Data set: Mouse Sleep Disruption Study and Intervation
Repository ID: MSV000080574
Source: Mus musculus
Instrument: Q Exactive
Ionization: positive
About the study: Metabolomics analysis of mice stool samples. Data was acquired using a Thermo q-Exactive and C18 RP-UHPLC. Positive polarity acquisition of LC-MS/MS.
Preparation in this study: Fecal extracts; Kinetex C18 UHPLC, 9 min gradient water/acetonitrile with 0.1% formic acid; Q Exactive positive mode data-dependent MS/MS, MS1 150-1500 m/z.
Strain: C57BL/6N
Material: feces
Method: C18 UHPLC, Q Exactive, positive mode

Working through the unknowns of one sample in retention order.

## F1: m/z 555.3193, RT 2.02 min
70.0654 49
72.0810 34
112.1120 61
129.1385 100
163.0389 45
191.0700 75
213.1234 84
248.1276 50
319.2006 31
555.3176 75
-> Ion formula probably C30H43N4O6+.
Annotated peaks: 70.0654 C4H8N+ | 72.0810 C4H10N+ | 112.1120 C7H14N+ | 129.1385 C7H17N2+ | 163.0389 C9H7O3+ | 191.0700 C11H11O3+ | 213.1234 C10H17N2O3+ | 248.1276 C14H18NO3+ | 319.2006 C18H27N2O3+ | 555.3176 C30H43N4O6+ (precursor)
Ranked candidates for C30H42N4O6 [M+H]+: COc1ccc(C=CC(=O)N(CCCN)CCCCN(CCCN)C(=O)C=Cc2ccc(O)c(O)c2)cc1OC (in silico): 7% | COc1ccc(C=CC(=O)NCCCNCCCCNCCCNC(=O)C=Cc2ccc(O)c(O)c2)cc1OC (in silico): 3% | not listed: 90%

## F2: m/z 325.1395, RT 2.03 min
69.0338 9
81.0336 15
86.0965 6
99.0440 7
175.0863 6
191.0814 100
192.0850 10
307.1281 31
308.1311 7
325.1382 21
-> [M+H]+ of C15H20N2O6, probably Quinoxalinedione + 2Methyl +, Cc1cc2[nH]c(=O)c(=O)n(CC(O)C(O)C(O)CO)c2cc1C.
Annotated peaks: 69.0338 C4H5O+ | 81.0336 C5H5O+ | 86.0965 C5H12N+ | 99.0440 C5H7O2+ | 175.0863 C10H11N2O+ | 191.0814 C10H11N2O2+ | 307.1281 C15H19N2O5+ (loss of H2O) | 325.1382 C15H21N2O6+ (precursor)
Ranked candidates for C15H20N2O6 [M+H]+: Quinoxalinedione + 2Methyl +, Cc1cc2[nH]c(=O)c(=O)n(CC(O)C(O)C(O)CO)c2cc1C: 83% | not listed: 17%

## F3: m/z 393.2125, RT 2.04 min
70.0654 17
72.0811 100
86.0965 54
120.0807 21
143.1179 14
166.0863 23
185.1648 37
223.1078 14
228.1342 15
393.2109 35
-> [M+H]+ of C19H28N4O5; probably Val-Gln-Phe, CC(C)C(N)C(=O)NC(CCC(N)=O)C(=O)NC(Cc1ccccc1)C(=O)O or a near isomer.
Annotated peaks: 70.0654 C4H8N+ | 72.0811 C4H10N+ | 86.0965 C5H12N+ | 120.0807 C8H10N+ | 143.1179 C7H15N2O+ | 166.0863 C9H12NO2+ | 185.1648 C10H21N2O+ | 223.1078 C11H15N2O3+ | 228.1342 C10H18N3O3+ | 393.2109 C19H29N4O5+ (precursor)
Ranked candidates for C19H28N4O5 [M+H]+: Val-Gln-Phe, CC(C)C(N)C(=O)NC(CCC(N)=O)C(=O)NC(Cc1ccccc1)C(=O)O: 72% | not listed: 28%

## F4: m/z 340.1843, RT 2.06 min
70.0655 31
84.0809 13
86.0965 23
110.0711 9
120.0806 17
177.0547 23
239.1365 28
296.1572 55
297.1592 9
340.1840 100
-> Ion formula probably C16H26N3O5+. This ion alone may not settle the call.
Annotated peaks: 70.0655 C4H8N+ | 84.0809 C5H10N+ | 86.0965 C5H12N+ | 110.0711 C5H8N3+ | 120.0806 C8H10N+ | 177.0547 C10H9O3+ | 340.1840 C16H26N3O5+ (precursor)

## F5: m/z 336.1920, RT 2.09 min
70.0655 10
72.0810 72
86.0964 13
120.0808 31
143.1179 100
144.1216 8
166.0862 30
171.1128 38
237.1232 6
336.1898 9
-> [M+H]+ of C17H25N3O4; a weak lead is Ala-Val-Phe, CC(N)C(=O)NC(C(=O)NC(Cc1ccccc1)C(=O)O)C(C)C or something close to it. Likely class: Polypeptides.
Annotated peaks: 70.0655 C4H8N+ | 72.0810 C4H10N+ | 86.0964 C5H12N+ | 120.0808 C8H10N+ | 143.1179 C7H15N2O+ | 166.0862 C9H12NO2+ | 171.1128 C8H15N2O2+ | 237.1232 C12H17N2O3+ (loss of C5H9NO) | 336.1898 C17H26N3O4+ (precursor)
Ranked candidates for C17H25N3O4 [M+H]+: Ala-Val-Phe, CC(N)C(=O)NC(C(=O)NC(Cc1ccccc1)C(=O)O)C(C)C: 25% | Val-Ala-Phe, CC(NC(=O)C(N)C(C)C)C(=O)NC(Cc1ccccc1)C(=O)O: 7% | not listed: 68%

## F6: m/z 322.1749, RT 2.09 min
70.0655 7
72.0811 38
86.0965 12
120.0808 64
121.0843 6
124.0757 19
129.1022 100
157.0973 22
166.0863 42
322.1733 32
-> [M+H]+ of C16H23N3O4; a weak lead is Val-Gly-Phe, CC(C)C(N)C(=O)NCC(=O)NC(Cc1ccccc1)C(=O)O or something close to it. Likely class: Polypeptides.
Annotated peaks: 70.0655 C4H8N+ | 72.0811 C4H10N+ | 86.0965 C5H12N+ | 120.0808 C8H10N+ | 124.0757 C7H10NO+ | 129.1022 C6H13N2O+ | 157.0973 C7H13N2O2+ | 166.0863 C9H12NO2+ | 322.1733 C16H24N3O4+ (precursor)
Ranked candidates for C16H23N3O4 [M+H]+: Val-Gly-Phe, CC(C)C(N)C(=O)NCC(=O)NC(Cc1ccccc1)C(=O)O: 67% | not listed: 33%

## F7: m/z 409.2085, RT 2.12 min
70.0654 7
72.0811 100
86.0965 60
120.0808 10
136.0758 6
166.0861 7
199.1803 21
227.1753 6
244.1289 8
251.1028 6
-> Ion formula probably C19H29N4O6+. This scan alone may not settle the call.
Annotated peaks: 70.0654 C4H8N+ | 72.0811 C4H10N+ | 86.0965 C5H12N+ | 120.0808 C8H10N+ | 136.0758 C8H10NO+ | 166.0861 C9H12NO2+ | 199.1803 C11H23N2O+ | 227.1753 C12H23N2O2+ | 244.1289 C10H18N3O4+ | 251.1028 C12H15N2O4+

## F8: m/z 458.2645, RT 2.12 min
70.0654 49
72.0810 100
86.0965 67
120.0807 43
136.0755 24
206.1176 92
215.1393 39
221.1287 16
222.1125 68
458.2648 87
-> Ion C25H36N3O5+, likely [M+H]+ of C25H35N3O5; structure open. Likely class: Phenols. This scan alone may not settle the call.
Annotated peaks: 70.0654 C4H8N+ | 72.0810 C4H10N+ | 86.0965 C5H12N+ | 120.0807 C8H10N+ | 136.0755 C8H10NO+ | 206.1176 C12H16NO2+ | 215.1393 C10H19N2O3+ | 221.1287 C12H17N2O2+ | 222.1125 C12H16NO3+ | 458.2648 C25H36N3O5+ (precursor)

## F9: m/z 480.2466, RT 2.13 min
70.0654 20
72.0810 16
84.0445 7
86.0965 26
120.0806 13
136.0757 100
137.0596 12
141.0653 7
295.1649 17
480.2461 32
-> Ion C25H35N3NaO5+, likely [M+Na]+ of C25H35N3O5; structure open. Likely class: Phenols. This ion alone may not settle the call.
Annotated peaks: 70.0654 C4H8N+ | 72.0810 C4H10N+ | 84.0445 C4H6NO+ | 86.0965 C5H12N+ | 120.0806 C8H10N+ | 136.0757 C8H10NO+ | 137.0596 C8H9O2+ | 141.0653 C6H9N2O2+ | 480.2461 C25H35N3NaO5+ (precursor)

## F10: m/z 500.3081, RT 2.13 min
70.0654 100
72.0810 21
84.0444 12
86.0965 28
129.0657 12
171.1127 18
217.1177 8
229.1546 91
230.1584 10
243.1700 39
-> Ion C23H42N5O7+, likely [M+H]+ of C23H41N5O7; structure open.
Annotated peaks: 70.0654 C4H8N+ | 72.0810 C4H10N+ | 84.0444 C4H6NO+ | 86.0965 C5H12N+ | 129.0657 C5H9N2O2+ | 171.1127 C8H15N2O2+ | 217.1177 C9H17N2O4+ | 229.1546 C11H21N2O3+ | 243.1700 C12H23N2O3+

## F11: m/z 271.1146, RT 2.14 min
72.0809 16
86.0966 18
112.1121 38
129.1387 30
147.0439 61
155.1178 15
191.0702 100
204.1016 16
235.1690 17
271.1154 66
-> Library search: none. No confident formula. By mass alone: 112.1121 C7H14N+.

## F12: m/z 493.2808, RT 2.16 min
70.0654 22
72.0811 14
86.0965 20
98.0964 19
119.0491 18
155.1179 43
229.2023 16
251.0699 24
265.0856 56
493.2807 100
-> [M+H]+ of C28H36N4O4; a weak lead is O=C1C2c3cc(ccc3OC2c2ccc(O)cc2)C2CC(O)=NCCCN1CCCCNCCCN2 or something close to it.
Annotated peaks: 70.0654 C4H8N+ | 72.0811 C4H10N+ | 86.0965 C5H12N+ | 98.0964 C6H12N+ | 119.0491 C8H7O+ | 155.1179 C8H15N2O+ | 229.2023 C11H25N4O+ | 251.0699 C16H11O3+ | 265.0856 C17H13O3+ | 493.2807 C28H37N4O4+ (precursor)
Ranked candidates for C28H36N4O4 [M+H]+: O=C1C2c3cc(ccc3OC2c2ccc(O)cc2)C2CC(O)=NCCCN1CCCCNCCCN2: 35% | O=C1CC2NCCCNCCCCN(CCCN1)C(=O)C=Cc1ccc(O)c(c1)Oc1ccc2cc1: 12% | O=C1CC2NCCCNCCCCN(CCCN1)C(=O)C1c3c(cccc32)OC1c1ccc(O)cc1: 11% | O=C1CC2NCCCCNCCCN(CCCN1)C(=O)C1c3cc2ccc3OC1c1ccc(O)cc1: 6% | not listed: 36%

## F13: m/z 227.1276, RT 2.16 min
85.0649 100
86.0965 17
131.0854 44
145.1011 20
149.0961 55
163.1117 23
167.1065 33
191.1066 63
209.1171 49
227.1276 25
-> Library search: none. No confident formula. Precursor loses H2O to 209.1171, 2 H2O to 191.1066, C2H4O2 to 167.1065, CH2O2 + H2O to 163.1117. By mass alone: 86.0965 C5H12N+. Commonly read as 86.0965 (leucine or isoleucine immonium), though other structures fit.

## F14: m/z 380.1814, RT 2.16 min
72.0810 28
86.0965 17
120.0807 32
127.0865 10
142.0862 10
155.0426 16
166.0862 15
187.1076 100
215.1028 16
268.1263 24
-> [M+H]+ of C18H25N3O6; a weak lead is Asp-Val-Phe, CC(C)C(NC(=O)C(N)CC(=O)O)C(=O)NC(Cc1ccccc1)C(=O)O or something close to it.
Annotated peaks: 72.0810 C4H10N+ | 86.0965 C5H12N+ | 120.0807 C8H10N+ | 127.0865 C6H11N2O+ | 142.0862 C7H12NO2+ | 166.0862 C9H12NO2+ | 187.1076 C8H15N2O3+ | 215.1028 C9H15N2O4+
Ranked candidates for C18H25N3O6 [M+H]+: Asp-Val-Phe, CC(C)C(NC(=O)C(N)CC(=O)O)C(=O)NC(Cc1ccccc1)C(=O)O: 66% | not listed: 34%

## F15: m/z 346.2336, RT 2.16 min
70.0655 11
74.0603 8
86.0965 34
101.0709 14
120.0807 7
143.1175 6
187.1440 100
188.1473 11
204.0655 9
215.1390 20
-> [M+H]+ of C16H31N3O5; a weak lead is Thr-Leu-Ile, CCC(C)C(NC(=O)C(CC(C)C)NC(=O)C(N)C(C)O)C(=O)O or something close to it. Likely class: Polypeptides.
Annotated peaks: 70.0655 C4H8N+ | 74.0603 C3H8NO+ | 86.0965 C5H12N+ | 101.0709 C4H9N2O+ | 120.0807 C8H10N+ | 143.1175 C7H15N2O+ | 187.1440 C9H19N2O2+ | 215.1390 C10H19N2O3+
Ranked candidates for C16H31N3O5 [M+H]+: Thr-Ile-Ile, CCC(C)C(NC(=O)C(NC(=O)C(N)C(C)O)C(C)CC)C(=O)O: 13% | Thr-Ile-Leu, CCC(C)C(NC(=O)C(N)C(C)O)C(=O)NC(CC(C)C)C(=O)O: 7% | Thr-Leu-Ile, CCC(C)C(NC(=O)C(CC(C)C)NC(=O)C(N)C(C)O)C(=O)O: 5% | not listed: 75%
